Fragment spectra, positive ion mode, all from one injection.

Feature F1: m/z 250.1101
strong (>30%): 182.0483 [C6H8N5S+ loss of C5H8] 250.1115 [precursor]
medium (5-30%): 134.0456 [C5H4N5+] 194.0486 [C7H8N5S+ loss of C4H8] 203.1418 231.1363 232.1440
weak (<5%): 135.1147 165.0201 181.9836 183.0478 204.1455 233.1402 248.1726
Tentatively N-(3-methylbut-2-enyl)-2-methylsulfanyl-7H-purin-6-amine, CSc1nc(NCC=C(C)C)c2[nH]cnc2n1 (C11H15N5S, [M+H]+). RT = 4.5 min.
Ranked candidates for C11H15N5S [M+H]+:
  N-(3-methylbut-2-enyl)-2-methylsulfanyl-7H-purin-6-amine, CSc1nc(NCC=C(C)C)c2[nH]cnc2n1 0.57
  not listed 0.43

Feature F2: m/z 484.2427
strong (>30%): 359.1588 [C19H23N2O5+] 464.2821 484.2411 [precursor]
medium (5-30%): 119.0859 [C9H11+] 166.0839 194.0798 [C10H12NO3+] 201.1631 [C15H21+] 271.1441 [C16H19N2O2+] 303.1707 331.1671 [C23H23O2+] 360.1615 465.2892 482.2444 482.3082
Likely formula C26H33N3O6 ([M+H]+, ion C26H34N3O6+). Likely class: Tetrapyrroles and derivatives. A better scan would help confirm this. RT = 4.5 min

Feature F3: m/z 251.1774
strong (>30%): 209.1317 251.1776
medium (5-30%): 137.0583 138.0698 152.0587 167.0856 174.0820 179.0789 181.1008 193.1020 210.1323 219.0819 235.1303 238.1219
The ion is C19H23+. Possibly formed in the source. RT = 4.3 min

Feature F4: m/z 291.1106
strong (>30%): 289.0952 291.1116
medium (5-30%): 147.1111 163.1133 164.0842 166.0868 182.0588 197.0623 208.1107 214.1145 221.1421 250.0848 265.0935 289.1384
Tentative composition C18H15N2O2+. A better scan would help confirm this. RT = 4.7 min

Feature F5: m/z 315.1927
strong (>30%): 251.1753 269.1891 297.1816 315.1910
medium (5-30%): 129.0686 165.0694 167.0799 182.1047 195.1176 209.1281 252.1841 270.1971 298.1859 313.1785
Precursor loses H2O to 297.1816, CH2O2 to 269.1891. RT = 4.8 min

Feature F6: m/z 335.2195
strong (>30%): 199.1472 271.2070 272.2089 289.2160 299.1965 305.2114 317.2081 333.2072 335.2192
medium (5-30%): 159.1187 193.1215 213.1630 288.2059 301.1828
Likely formula C20H30O4 ([M+H]+, ion C20H31O4+). RT = 4.7 min

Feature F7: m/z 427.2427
strong (>30%): 255.0960 [C14H16NaO3+] 427.2433 [precursor]
medium (5-30%): 123.0549 124.0385 165.0885 [C8H14NaO2+] 205.0606 241.1297 253.0783 256.0791 257.1669 371.2542 381.2271 409.2276 425.2442
Likely formula C24H36O5 ([M+Na]+, ion C24H36NaO5+). Another ion of the same compound would help confirm this. RT = 4.4 min

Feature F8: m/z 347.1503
strong (>30%): 165.0907 [C10H13O2+] 245.0826 [C11H17O4S+] 301.1441 [C15H25O4S+ loss of CH2O2]
medium (5-30%): 163.0760 [C10H11O2+] 166.0946 211.0947 [C11H15O4+] 221.1505 246.0875 291.0860 301.1797 302.1487 303.1425 329.1406 [C16H25O5S+ loss of H2O] 347.1525 [precursor]
Likely formula C16H26O6S ([M+H]+, ion C16H27O6S+). RT = 4.8 min

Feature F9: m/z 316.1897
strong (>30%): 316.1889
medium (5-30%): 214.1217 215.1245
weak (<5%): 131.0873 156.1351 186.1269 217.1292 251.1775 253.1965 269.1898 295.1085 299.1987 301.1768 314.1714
Tentative composition C19H26NO3+. A better scan would help confirm this. RT = 4.5 min

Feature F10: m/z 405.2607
strong (>30%): 351.2300 [C24H31O2+ loss of 3 H2O] 369.2417 [C24H33O3+ loss of 2 H2O] 387.2509 [C24H35O4+ loss of H2O] 405.2617 [precursor]
medium (5-30%): 145.1013 [C11H13+] 241.1596 [C17H21O+] 333.2224 [C24H29O+ loss of H8O4] 352.2279 353.2500 370.2448 371.2574 388.2480 389.2650 403.2860
Likely formula C24H36O5 ([M+H]+, ion C24H37O5+). Likely class: Steroids and steroid derivatives. RT = 4.9 min.
Ranked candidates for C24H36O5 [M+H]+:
  3alpha-Hydroxy-1,7-dioxo-5beta-cholan-24-oic Acid, CC(CCC(=O)O)C1CCC2C3C(=O)CC4CC(O)CC(=O)C4(C)C3CCC12C 0.05
  CC(CCC(=O)O)C1CCC2C3C(=O)C(O)C4CC(=O)CCC4(C)C3CCC12C 0.05
  not listed 0.90

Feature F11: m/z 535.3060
strong (>30%): 535.3063 [precursor]
medium (5-30%): 126.0234 180.0999 [C10H14NO2+] 303.1652 410.2901 462.2635 516.2931 532.2814 533.2845 533.3167
weak (<5%): 149.0947 [C10H13O+] 249.1826 [C16H25O2+] 511.2579 517.3123
Tentative composition C25H47N2O8S+. A better scan would help confirm this. RT = 4.5 min.
Ranked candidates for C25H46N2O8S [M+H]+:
  C[N+](C)(C)CC(CC(=O)[O-])OC(=O)CCCCCCCC=CCCCCCC(=O)NCCS(=O)(=O)O (in silico) 0.11
  not listed 0.89

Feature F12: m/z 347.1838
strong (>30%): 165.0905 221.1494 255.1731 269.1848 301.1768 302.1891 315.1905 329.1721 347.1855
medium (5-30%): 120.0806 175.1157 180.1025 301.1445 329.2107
Precursor loses H2O to 329.1721, C2H6O to 301.1445. Low-mass fragments fit 120.0806 C8H10N+. RT = 4.7 min

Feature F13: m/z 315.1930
strong (>30%): 209.1301 [C16H17+] 251.1772 [C19H23+ loss of CH2O2 + H2O] 297.1832 [C20H25O2+ loss of H2O]
medium (5-30%): 147.1181 165.0671 167.0823 173.1319 [C13H17+] 181.1004 [C14H13+] 194.1065 210.1308 252.1795 253.1917 298.1872 315.1920 [precursor]
The ion is C20H27O3+. A better scan would help confirm this. RT = 4.3 min.
Ranked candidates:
  CC(C)(O)c1ccc2c(c1)C(O)CC1C(C)(C(=O)O)CCCC21C as [M+H-H2O]+ 0.18
  15-Hydroxy-6-en-dehydroabietic acid, CC(C)(O)c1ccc2c(c1)C=CC1C(C)(C(=O)O)CCCC21C as [M+H]+ 0.04
  not listed 0.78

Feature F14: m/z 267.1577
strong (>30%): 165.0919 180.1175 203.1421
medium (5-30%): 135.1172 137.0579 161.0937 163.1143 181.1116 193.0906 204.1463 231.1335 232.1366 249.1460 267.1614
The ion is C15H23O4+. A better scan would help confirm this. RT = 4.4 min

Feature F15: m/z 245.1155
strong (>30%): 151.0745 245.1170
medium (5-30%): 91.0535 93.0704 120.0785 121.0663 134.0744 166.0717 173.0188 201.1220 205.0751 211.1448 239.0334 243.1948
Likely formula C15H16O3 ([M+H]+, ion C15H17O3+). RT = 4.7 min

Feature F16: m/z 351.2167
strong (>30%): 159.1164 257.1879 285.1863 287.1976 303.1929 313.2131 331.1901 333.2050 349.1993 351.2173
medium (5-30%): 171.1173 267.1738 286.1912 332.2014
Tentative composition C20H31O5+. RT = 4.5 min

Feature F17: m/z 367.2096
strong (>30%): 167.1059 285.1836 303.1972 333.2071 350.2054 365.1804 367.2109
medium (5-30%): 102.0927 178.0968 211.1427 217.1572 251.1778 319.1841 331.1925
Likely formula C20H30O6 ([M+H]+, ion C20H31O6+). RT = 4.4 min

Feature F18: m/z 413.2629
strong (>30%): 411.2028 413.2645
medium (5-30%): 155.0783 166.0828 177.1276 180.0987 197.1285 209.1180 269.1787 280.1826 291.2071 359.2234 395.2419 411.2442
Tentative composition C24H38NaO4+. A better scan would help confirm this. Much of the strong signal is not assigned to this ion. RT = 4.7 min

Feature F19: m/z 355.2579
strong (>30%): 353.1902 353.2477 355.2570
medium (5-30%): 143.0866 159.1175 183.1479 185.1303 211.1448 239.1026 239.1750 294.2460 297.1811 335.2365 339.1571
No annotation. RT = 4.4 min

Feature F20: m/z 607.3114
strong (>30%): 180.1009 [C10H14NO2+] 303.1681 [C17H23N2O3+] 607.3129 [precursor]
medium (5-30%): 124.0751 [C7H10NO+] 181.1049 301.1561 304.1716 315.1320 [C17H19N2O4+] 317.1461 482.2274
weak (<5%): 287.1343 483.2287 604.3337 605.3047
Likely formula C33H42N4O7 ([M+H]+, ion C33H43N4O7+). Likely class: Tetrapyrroles and derivatives. RT = 4.3 min

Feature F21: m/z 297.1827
strong (>30%): 209.1320 [C16H17+ loss of C4H8O2] 251.1773 [C19H23+ loss of CH2O2] 297.1827 [precursor]
medium (5-30%): 167.0822 169.0997 [C13H13+] 173.1296 179.0816 180.0945 181.0995 [C14H13+] 193.0964 208.1248 210.1331 237.1250 [C17H17O+ loss of C3H8O] 252.1794
[M+H]+ of C20H24O2; a weak lead is CC(C)c1ccc2c(c1)CCC1C3=C(CCC21C)C(=O)OC3 or something close to it. RT = 4.3 min.
Ranked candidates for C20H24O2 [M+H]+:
  CC(C)c1ccc2c(c1)CCC1C3=C(CCC21C)C(=O)OC3 0.44
  not listed 0.56

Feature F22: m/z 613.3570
strong (>30%): 180.1007 [C10H14NO2+]
medium (5-30%): 181.1037 305.1828 319.1618 321.1788 [C17H25N2O4+] 611.3467 613.3610 [precursor]
weak (<5%): 303.1666 306.1864 320.1653 322.1885 345.1799
Tentative composition C33H49N4O7+. RT = 4.8 min

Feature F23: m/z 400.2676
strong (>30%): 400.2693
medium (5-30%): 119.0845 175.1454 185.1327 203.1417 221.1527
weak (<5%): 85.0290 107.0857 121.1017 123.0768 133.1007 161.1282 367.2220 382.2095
Tentative composition C21H38NO6+. RT = 4.6 min

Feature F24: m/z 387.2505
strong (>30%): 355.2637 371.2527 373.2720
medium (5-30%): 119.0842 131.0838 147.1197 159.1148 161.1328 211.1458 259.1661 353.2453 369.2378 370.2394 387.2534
The ion is C24H35O4+. A better scan would help confirm this. RT = 4.8 min

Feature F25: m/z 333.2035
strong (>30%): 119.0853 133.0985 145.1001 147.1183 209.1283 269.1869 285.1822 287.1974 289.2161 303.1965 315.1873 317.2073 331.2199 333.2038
Likely formula C20H28O4 ([M+H]+, ion C20H29O4+). RT = 4.4 min

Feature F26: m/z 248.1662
strong (>30%): 182.0478 203.1403 231.1397 [C12H23O2S+ loss of NH3]
medium (5-30%): 135.1158 [C10H15+] 153.1271 [C10H17O+ loss of C2H9NOS] 204.1456 232.1436 248.1666 [precursor]
weak (<5%): 79.0535 [C6H7+] 93.0717 134.0452 136.1198 171.1359 [C10H19O2+ loss of C2H7NS] 233.1479
Tentative composition C12H26NO2S+. A better scan would help confirm this. RT = 4.4 min

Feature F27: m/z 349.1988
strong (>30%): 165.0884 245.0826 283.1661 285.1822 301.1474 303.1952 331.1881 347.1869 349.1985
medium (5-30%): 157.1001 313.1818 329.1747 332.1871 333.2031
Precursor loses H2O to 331.1881, CH2O2 to 303.1952, CH2O2 + H2O to 285.1822. RT = 4.3 min

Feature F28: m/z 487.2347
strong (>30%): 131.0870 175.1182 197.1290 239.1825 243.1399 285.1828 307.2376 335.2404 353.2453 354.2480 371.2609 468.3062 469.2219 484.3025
Tentative composition C24H39O8S+. RT = 4.3 min

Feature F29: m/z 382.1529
strong (>30%): 182.0469 250.1100 382.1525 [precursor]
medium (5-30%): 134.0506 194.0478 251.1136 289.1816 319.1879 334.1969 337.1341 [C15H21N4O3S+ loss of CH3NO] 337.1839 347.1834 349.2399 380.1736
Likely formula C16H23N5O4S ([M+H]+, ion C16H24N5O4S+). RT = 4.6 min.
Ranked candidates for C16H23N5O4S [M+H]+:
  CSc1nc(NCC=C(C)C)c2ncn(C3OC(CO)C(O)C3O)c2n1 0.48
  C=C(C)CCNc1nc(SC)nc2c1ncn2C1OC(CO)C(O)C1O 0.04
  not listed 0.48

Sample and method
Species: Mus musculus
Mass spectrometer: maXis
Material: feces
Health: FVB, NASH driven HCC
Treatment: high-fat diet
Strain: FVB
Extract: ethanol-water (9:1)
Time: 5 months
Antibiotics: none
Method: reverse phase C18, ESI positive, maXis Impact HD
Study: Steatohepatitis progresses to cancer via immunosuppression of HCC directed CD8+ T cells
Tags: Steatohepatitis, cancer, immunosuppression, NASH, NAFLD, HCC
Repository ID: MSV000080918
